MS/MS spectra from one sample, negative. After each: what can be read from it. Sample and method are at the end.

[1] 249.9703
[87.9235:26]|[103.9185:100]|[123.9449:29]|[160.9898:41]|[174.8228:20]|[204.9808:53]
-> Reads as inorganic or metal-containing ion. Estimated probability 0.80. The spectrum may be mixed. Elutes at 270 s. CE 25.

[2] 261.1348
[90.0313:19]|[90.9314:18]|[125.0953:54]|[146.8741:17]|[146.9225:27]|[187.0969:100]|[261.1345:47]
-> Tentative composition C12H21O6-. Estimated probability 0.89. Elutes at 264 s. CE 25.
Peak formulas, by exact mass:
  261.1345: C12H21O6- precursor
  187.0969: C9H15O4- (loss of C3H6O2)

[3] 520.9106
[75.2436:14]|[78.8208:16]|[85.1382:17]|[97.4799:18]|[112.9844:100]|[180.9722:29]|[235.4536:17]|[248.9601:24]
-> Reads as inorganic or metal-containing ion. Estimated probability 0.80. Elutes at 267 s. CE 25.

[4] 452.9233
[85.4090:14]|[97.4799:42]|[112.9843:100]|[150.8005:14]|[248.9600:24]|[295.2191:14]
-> Reads as inorganic or metal-containing ion. A better scan would help confirm this. Estimated probability 0.78. Elutes at 271 s. CE 25.

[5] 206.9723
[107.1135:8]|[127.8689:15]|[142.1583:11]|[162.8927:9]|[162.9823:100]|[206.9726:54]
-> Reads as inorganic or metal-containing ion. Estimated probability 0.65. Elutes at 275 s. CE 25.

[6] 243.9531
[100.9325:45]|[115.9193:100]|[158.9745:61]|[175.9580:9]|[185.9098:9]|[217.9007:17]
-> Reads as inorganic or metal-containing ion. Estimated probability 0.80. Elutes at 261 s. CE 25.

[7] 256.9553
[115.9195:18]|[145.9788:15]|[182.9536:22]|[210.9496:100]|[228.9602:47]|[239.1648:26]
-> Reads as inorganic or metal-containing ion. Estimated probability 0.80. The spectrum may be mixed. Elutes at 270 s. CE 25.

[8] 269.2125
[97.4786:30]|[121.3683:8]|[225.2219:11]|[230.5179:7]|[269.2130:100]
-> Tentative composition C16H29O3-. A better scan would help confirm this. Elutes at 267 s. CE 25.

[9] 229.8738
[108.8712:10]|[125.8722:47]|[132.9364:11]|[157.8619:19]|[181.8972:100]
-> Reads as inorganic or metal-containing ion. Estimated probability 0.80. Elutes at 270 s. CE 25.

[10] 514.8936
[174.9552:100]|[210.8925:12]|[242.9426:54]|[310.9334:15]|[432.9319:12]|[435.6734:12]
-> Reads as inorganic or metal-containing ion. Estimated probability 0.80. Elutes at 278 s. CE 25.

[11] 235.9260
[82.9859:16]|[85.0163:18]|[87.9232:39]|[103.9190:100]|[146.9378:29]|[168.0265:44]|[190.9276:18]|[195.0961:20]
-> Reads as inorganic or metal-containing ion. Estimated probability 0.80. Elutes at 269 s. CE 25.

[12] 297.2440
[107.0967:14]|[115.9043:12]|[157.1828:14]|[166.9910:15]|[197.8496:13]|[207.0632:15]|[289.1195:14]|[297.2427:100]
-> Tentative composition C18H33O3-. A better scan would help confirm this. Elutes at 263 s. CE 25.

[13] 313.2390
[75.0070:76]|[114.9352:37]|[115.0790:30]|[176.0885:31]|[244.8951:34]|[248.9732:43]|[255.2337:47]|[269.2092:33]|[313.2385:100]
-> Tentative composition C18H33O4-. A better scan would help confirm this. Much of the strong signal is not assigned to this ion. Elutes at 278 s. CE 25.

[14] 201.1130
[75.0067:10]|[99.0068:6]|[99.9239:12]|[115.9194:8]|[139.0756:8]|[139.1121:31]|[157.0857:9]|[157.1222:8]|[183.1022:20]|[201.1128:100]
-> Tentative composition C10H17O4-. A better scan would help confirm this. Estimated probability 0.90. The spectrum may be mixed. Elutes at 265 s. CE 25.
Peak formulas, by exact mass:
  201.1128: C10H17O4- precursor
  183.1022: C10H15O3- (loss of H2O)
  139.1121: C9H15O- (loss of CH2O3)
  139.0756: C8H11O2- (loss of C2H6O2)

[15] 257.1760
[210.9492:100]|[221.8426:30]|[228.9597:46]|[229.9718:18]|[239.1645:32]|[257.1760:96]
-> Tentative composition C14H25O4-. The spectrum may be mixed. Elutes at 262 s. CE 25.

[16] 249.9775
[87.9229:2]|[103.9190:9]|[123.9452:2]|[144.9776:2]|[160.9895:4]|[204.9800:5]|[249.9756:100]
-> Reads as inorganic or metal-containing ion. Estimated probability 0.80. Elutes at 274 s. CE 25.

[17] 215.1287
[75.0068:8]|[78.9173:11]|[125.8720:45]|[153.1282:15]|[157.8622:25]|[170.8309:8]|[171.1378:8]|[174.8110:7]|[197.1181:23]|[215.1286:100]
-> Ion C11H19O4-, likely [M-H]- of C11H20O4; structure open. Elutes at 279 s. CE 25.

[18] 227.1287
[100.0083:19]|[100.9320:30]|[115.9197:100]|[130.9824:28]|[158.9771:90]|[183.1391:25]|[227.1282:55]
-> Reads as inorganic or metal-containing ion. Estimated probability 0.80. The spectrum may be mixed. Elutes at 275 s. CE 25.

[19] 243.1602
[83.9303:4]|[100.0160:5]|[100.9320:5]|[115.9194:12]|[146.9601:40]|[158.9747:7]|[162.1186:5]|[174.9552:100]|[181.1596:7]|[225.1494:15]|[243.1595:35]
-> Tentative composition C13H23O4-. Much of the strong signal is not assigned to this ion. The spectrum may be mixed. Elutes at 275 s. CE 25.

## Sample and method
MS platform: Thermo Q Exactive Orbitrap
Preparation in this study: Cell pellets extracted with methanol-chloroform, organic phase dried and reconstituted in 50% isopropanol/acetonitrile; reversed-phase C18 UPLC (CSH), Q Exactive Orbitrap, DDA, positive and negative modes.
Run type: pooled QC
Method: negative ion mode
This injection: chromatography: Reversed phase; ACQUITY UPLC CSH C18 (150 x 2.1mm,1.7um); sample source: Renal cancer cells (RCC4) Factor Value[Ion
Study: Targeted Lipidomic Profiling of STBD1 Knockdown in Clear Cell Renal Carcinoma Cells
